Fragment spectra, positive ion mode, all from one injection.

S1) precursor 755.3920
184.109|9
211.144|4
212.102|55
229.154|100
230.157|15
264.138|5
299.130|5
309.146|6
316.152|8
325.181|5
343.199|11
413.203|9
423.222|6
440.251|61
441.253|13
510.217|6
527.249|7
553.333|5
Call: Likely formula C33H54N8O12 ([M+H]+, ion C33H55N8O12+). (p = 0.88). Elutes at 2.6 min.
Peaks: 184.109 C8H14N3O2+; 211.144 C11H19N2O2+; 212.102 C9H14N3O3+; 264.138 C18H18NO+

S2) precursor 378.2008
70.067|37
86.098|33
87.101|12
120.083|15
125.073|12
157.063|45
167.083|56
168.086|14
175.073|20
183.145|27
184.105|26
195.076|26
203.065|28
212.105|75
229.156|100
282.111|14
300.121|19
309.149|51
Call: Reads as magnesium adduct ion (MgC18H30N2O5+). (p = 0.60). Elutes at 2.6 min.

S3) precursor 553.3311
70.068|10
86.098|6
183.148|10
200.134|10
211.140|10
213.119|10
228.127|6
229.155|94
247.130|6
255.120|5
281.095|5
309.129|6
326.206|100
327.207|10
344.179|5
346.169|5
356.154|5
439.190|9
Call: Tentatively CCC(C)C(NC(=O)C(N)CC(N)=O)C(=O)N1CCCC1C(=O)N1CCCC1C(=O)NC(CC(C)C)C(=O)O or a related isomer (C26H44N6O7, [M+H]+). A better scan would help confirm this. (p = 0.51). Elutes at 2.6 min.
Possible structures for C26H44N6O7 [M+H]+ (probability): CCC(C)C(NC(=O)C(N)CC(N)=O)C(=O)N1CCCC1C(=O)N1CCCC1C(=O)NC(CC(C)C)C(=O)O, p=25%; CCC(C)C(NC(=O)C1CCCN1C(=O)C1CCCN1C(=O)C(NC(=O)C(N)CC(N)=O)C(C)CC)C(=O)O (in silico), p=7%; something else, p=68%
Peaks: 86.098 C5H12N+; 183.148 C10H19N2O+; 211.140 C6H19N4O4+; 213.119 C5H17N4O5+; 228.127 C12H14N5+; 229.155 C11H21N2O3+; 344.179 C15H26N3O6+; 356.154 C14H22N5O6+ loss of C12H23NO; 439.190 C18H27N6O7+ loss of C8H18

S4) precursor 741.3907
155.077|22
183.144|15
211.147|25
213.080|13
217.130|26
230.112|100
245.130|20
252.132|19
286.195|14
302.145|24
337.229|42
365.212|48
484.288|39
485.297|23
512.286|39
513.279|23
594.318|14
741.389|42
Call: Tentatively CCC(C)C(NC(=O)C1CCCN1C(=O)CNC(=O)C1CCCN1C(=O)C(N)Cc1ccccc1)C(=O)N1CCCC1C(=O)NC(CC(N)=O)C(=O)O or a related isomer (C36H52N8O9, [M+H]+). (p = 0.64). Elutes at 2.7 min.
Possible structures for C36H52N8O9 [M+H]+ (probability): CCC(C)C(NC(=O)C1CCCN1C(=O)CNC(=O)C1CCCN1C(=O)C(N)Cc1ccccc1)C(=O)N1CCCC1C(=O)NC(CC(N)=O)C(=O)O, p=64%; something else, p=36%
Peaks: 211.147 C16H19+; 217.130 C8H17N4O3+; 286.195 C11H24N7O2+; 741.389 C36H53N8O9+ (precursor)

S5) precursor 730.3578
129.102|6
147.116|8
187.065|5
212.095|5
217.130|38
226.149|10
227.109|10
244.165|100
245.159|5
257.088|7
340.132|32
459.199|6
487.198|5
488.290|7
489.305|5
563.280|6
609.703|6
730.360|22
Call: Likely formula C35H51N7O8S ([M+H]+, ion C35H52N7O8S+). Class: Carboxylic acids and derivatives. (p = 0.79). Elutes at 2.7 min.
Peaks: 129.102 C6H13N2O+; 147.116 C11H15+; 187.065 C6H11N4OS+; 217.130 C8H17N4O3+; 226.149 C6H20N5O4+; 244.165 C11H22N3O3+; 730.360 C35H52N7O8S+ (precursor)

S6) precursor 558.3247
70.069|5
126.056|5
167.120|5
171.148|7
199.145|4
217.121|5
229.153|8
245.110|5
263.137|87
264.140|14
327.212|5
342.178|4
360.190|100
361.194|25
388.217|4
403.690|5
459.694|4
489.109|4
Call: [M+H]+ of C29H43N5O6; probably CC(C)C(N)C(=O)NC(C(=O)N1CCCC1C(=O)N1CCCC1C(=O)NC(Cc1ccccc1)C(=O)O)C(C)C or a near isomer. Class: Polypeptides. (p = 0.76). Elutes at 2.8 min.
Possible structures for C29H43N5O6 [M+H]+ (probability): CC(C)C(N)C(=O)NC(C(=O)N1CCCC1C(=O)N1CCCC1C(=O)NC(Cc1ccccc1)C(=O)O)C(C)C, p=76%; something else, p=24%
Peaks: 126.056 C6H8NO2+; 171.148 C9H19N2O+; 217.121 C14H17O2+; 229.153 C11H21N2O3+; 245.110 C10H17N2O5+

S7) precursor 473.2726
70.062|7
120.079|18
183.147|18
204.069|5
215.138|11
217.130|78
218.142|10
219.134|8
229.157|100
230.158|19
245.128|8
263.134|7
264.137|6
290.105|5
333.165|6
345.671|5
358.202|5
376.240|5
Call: Likely formula C25H36N4O5 ([M+H]+, ion C25H37N4O5+). A better scan would help confirm this. (p = 0.70). Elutes at 2.8 min.
Possible structures for C25H36N4O5 [M+H]+ (probability): CCC(C)C(NC(=O)C1CCCN1C(=O)C(Cc1ccccc1)NC(=O)C1CCCN1)C(=O)O (in silico), p=12%; something else, p=88%
Peaks: 120.079 C8H10N+; 183.147 C10H19N2O+; 215.138 C10H19N2O3+; 217.130 C8H17N4O3+; 245.128 C14H17N2O2+; 263.134 C9H19N4O5+; 290.105 C15H16NO5+ loss of C10H21N3; 358.202 C21H28NO4+ loss of C4H9N3O; 376.240 C24H30N3O+ loss of CH7NO4

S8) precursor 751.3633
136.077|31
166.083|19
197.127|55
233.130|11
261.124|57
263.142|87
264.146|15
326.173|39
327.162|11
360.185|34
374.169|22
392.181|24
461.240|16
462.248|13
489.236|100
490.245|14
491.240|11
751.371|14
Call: Tentatively CC(C)C(NC(=O)C1CCCN1C(=O)C(N)Cc1ccc(O)cc1)C(=O)NC(CCC(=O)O)C(=O)N1CCCC1C(=O)NC(Cc1ccccc1)C(=O)O or a related isomer (C38H50N6O10, [M+H]+). A better scan would help confirm this. (p = 0.50). Elutes at 2.8 min.
Possible structures for C38H50N6O10 [M+H]+ (probability): CC(C)C(NC(=O)C1CCCN1C(=O)C(N)Cc1ccc(O)cc1)C(=O)NC(CCC(=O)O)C(=O)N1CCCC1C(=O)NC(Cc1ccccc1)C(=O)O, p=50%; something else, p=50%
Peaks: 136.077 C8H10NO+; 166.083 C4H12N3O4+; 261.124 C14H17N2O3+; 751.371 C38H51N6O10+ (precursor)

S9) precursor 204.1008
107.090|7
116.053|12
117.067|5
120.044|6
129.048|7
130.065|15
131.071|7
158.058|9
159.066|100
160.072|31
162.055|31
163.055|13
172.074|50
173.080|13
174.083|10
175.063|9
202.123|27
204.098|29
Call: Likely formula C12H13NO2 ([M+H]+, ion C12H14NO2+). Elutes at 2.8 min.

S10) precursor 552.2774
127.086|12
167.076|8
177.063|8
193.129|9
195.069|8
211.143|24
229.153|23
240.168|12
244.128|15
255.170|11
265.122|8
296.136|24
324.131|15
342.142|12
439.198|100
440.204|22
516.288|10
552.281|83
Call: Tentatively CCC(C)C(NC(=O)C1CCCN1C(=O)CNC(=O)C1CCCN1C(=O)C(N)Cc1ccccc1)C(=O)O or a related isomer (C27H39N5O6, [M+Na]+). Another ion of the same compound would help confirm this. (p = 0.51). Elutes at 2.9 min.
Peaks: 193.129 C6H17N4O3+; 516.288 C26H38N5O6+ loss of CHNa; 552.281 C27H39N5NaO6+ (precursor)

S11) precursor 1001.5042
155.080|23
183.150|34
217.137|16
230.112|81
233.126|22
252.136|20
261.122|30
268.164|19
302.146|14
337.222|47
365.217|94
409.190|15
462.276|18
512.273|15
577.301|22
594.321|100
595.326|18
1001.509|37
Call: Tentative composition C50H69N10O12+. (p = 0.58). Elutes at 2.9 min.
Possible structures for C50H68N10O12 [M+H]+ (probability): CCC(C)C(NC(=O)C1CCCN1C(=O)CNC(=O)C1CCCN1C(=O)C(Cc1ccccc1)NC(=O)C1CCCN1C(=O)C(N)Cc1ccc(O)cc1)C(=O)N1CCCC1C(=O)NC(CC(N)=O)C(=O)O, p=23%; something else, p=77%
Peaks: 183.150 C10H19N2O+; 1001.509 C50H69N10O12+ (precursor)

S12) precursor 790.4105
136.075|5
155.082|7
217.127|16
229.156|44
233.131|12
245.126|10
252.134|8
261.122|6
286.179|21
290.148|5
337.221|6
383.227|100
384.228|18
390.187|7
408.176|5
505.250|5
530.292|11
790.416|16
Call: Tentatively CCC(C)C(NC(=O)C1CCCN1C(=O)CNC(=O)C1CCCN1C(=O)C(Cc1ccccc1)NC(=O)C1CCCN1C(=O)C(N)Cc1ccc(O)cc1)C(=O)O or a related isomer (C41H55N7O9, [M+H]+). (p = 0.68). Elutes at 3.0 min.
Possible structures for C41H55N7O9 [M+H]+ (probability): CCC(C)C(NC(=O)C1CCCN1C(=O)CNC(=O)C1CCCN1C(=O)C(Cc1ccccc1)NC(=O)C1CCCN1C(=O)C(N)Cc1ccc(O)cc1)C(=O)O, p=68%; something else, p=32%
Peaks: 136.075 C8H10NO+; 155.082 C7H11N2O2+; 233.131 C18H17+; 252.134 C12H18N3O3+; 790.416 C41H56N7O9+ (precursor)

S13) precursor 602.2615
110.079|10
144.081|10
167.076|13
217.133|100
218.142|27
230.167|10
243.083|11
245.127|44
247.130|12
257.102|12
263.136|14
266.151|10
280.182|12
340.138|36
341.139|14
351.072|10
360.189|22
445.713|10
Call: Likely formula C29H39N5O7S ([M+H]+, ion C29H40N5O7S+). A better scan would help confirm this. (p = 0.77). Elutes at 3.0 min.
Possible structures for C29H39N5O7S [M+H]+ (probability): CSCCC(NC(=O)C1CCC(=O)N1)C(=O)N1CCCC1C(=O)NC(Cc1ccccc1)C(=O)N1CCCC1C(=O)O (in silico), p=16%; something else, p=84%
Peaks: 144.081 C10H10N+; 217.133 C13H17N2O+; 245.127 C14H17N2O2+; 263.136 C9H19N4O5+

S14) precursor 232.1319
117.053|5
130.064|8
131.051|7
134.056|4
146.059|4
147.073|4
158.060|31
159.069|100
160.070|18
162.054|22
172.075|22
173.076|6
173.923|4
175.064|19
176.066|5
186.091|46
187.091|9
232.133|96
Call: [M+H]+ of C14H17NO2; best candidate, uncertain: 1-hydroxy-2-pentylquinolin-4-one, CCCCCc1cc(=O)c2ccccc2n1O. (p = 0.57). Elutes at 3.4 min.
Possible structures for C14H17NO2 [M+H]+ (probability): 1-hydroxy-2-pentylquinolin-4-one, CCCCCc1cc(=O)c2ccccc2n1O, p=57%; something else, p=43%
Peaks: 130.064 C9H8N+ loss of C5H10O2; 146.059 C9H8NO+ loss of C5H10O; 158.060 C10H8NO+ loss of C4H10O; 162.054 C9H8NO2+ loss of C5H10; 172.075 C11H10NO+ loss of C3H8O; 186.091 C12H12NO+ loss of C2H6O; 232.133 C14H18NO2+ (precursor)

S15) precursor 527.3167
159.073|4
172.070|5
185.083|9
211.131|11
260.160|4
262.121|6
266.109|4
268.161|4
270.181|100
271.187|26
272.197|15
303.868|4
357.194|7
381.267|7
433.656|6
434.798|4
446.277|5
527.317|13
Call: Tentatively Rha-C10-C10, CCCCCCCC(CC(=O)O)OC(=O)CC(CCCCCCC)OC1OC(C)C(O)C(O)C1O or a related isomer (C26H48O9, [M+Na]+). (p = 0.57). Elutes at 4.2 min.
Possible structures for C26H48O9 [M+Na]+ (probability): Rha-C10-C10, CCCCCCCC(CC(=O)O)OC(=O)CC(CCCCCCC)OC1OC(C)C(O)C(O)C1O, p=57%; something else, p=43%
Peaks: 185.083 C9H13O4+; 357.194 C18H29O7+ loss of C8H19NaO2; 381.267 C22H37O5+ loss of C4H11NaO4; 527.317 C26H48NaO9+ (precursor)

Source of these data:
Species: Pseudomonas aeruginosa
MS platform: microTOF LC
Strain: PA14
Genotype: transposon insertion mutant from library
Extract: ethyl acetate/methanol
Project: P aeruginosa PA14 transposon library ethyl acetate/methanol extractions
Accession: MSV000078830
